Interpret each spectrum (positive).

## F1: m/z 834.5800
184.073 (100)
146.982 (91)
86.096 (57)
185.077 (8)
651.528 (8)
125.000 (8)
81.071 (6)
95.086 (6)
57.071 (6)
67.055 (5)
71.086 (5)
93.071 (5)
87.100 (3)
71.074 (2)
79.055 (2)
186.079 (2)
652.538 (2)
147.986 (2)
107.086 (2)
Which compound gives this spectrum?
By mass alone: 95.086 C7H11+, 86.096 C5H12N+, 81.071 C6H9+, 67.055 C5H7+, 57.071 C4H9+. No confident formula. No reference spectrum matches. Retention 7.2 min.

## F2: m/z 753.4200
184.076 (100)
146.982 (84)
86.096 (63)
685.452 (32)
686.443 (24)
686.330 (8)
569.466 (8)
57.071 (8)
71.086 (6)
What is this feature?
By mass alone: 86.096 C5H12N+, 71.086 C5H11+, 57.071 C4H9+. No confident formula. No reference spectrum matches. Retention 7.3 min.

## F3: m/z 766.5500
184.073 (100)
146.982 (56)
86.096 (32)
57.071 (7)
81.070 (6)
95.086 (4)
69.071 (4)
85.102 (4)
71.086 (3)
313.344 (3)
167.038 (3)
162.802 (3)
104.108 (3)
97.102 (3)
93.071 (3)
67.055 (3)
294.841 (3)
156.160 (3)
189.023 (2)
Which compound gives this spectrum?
By mass alone: 86.096 C5H12N+, 81.070 C6H9+, 57.071 C4H9+. No confident formula. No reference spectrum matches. Retention 7.3 min.

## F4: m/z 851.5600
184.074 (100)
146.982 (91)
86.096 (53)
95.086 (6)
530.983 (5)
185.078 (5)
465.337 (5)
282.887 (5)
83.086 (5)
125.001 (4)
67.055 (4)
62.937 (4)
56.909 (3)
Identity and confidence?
By mass alone: 95.086 C7H11+, 86.096 C5H12N+. No confident formula. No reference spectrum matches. Retention 7.4 min.

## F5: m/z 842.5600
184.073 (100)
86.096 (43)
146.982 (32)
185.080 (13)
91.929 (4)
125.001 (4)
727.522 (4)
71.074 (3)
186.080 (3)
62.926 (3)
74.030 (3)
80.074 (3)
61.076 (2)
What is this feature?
Tentative composition C47H82NNaO8P+. Likely class: Glycerophospholipids. Retention 7.6 min.

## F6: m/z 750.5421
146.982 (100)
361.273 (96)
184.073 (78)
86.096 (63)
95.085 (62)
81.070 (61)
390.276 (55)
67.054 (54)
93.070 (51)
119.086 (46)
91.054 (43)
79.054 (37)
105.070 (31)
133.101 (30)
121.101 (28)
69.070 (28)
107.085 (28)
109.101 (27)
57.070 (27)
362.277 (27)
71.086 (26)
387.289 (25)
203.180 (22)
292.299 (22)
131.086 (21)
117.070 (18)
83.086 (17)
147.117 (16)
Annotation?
The ion is C43H77NO7P+. Likely class: Glycerophospholipids. Retention 7.7 min.

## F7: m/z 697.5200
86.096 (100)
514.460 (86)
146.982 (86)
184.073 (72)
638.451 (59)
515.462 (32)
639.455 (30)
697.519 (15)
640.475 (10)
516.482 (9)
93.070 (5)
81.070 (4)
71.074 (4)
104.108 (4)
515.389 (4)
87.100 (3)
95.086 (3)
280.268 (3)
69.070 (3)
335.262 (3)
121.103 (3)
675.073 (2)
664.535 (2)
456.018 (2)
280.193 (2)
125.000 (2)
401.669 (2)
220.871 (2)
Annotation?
C37H75N2NaO6P+; most likely C37H75N2O6P as [M+Na]+. No structure assigned. Retention 7.7 min.

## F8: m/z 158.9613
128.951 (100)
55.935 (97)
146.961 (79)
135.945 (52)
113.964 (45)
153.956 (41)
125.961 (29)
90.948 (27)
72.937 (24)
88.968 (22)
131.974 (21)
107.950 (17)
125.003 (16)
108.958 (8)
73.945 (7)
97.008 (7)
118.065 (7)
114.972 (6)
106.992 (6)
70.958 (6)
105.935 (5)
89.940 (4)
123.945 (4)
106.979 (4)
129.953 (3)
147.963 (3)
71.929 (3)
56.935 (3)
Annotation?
Reads as inorganic or metal-containing ion. Retention 9.0 min.

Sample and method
Source: Homo sapiens
Instrument: Q Exactive
Preparation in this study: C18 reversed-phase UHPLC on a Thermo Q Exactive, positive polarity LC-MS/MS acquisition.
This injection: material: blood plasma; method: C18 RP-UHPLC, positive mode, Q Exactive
Project: ONR HumanStudy
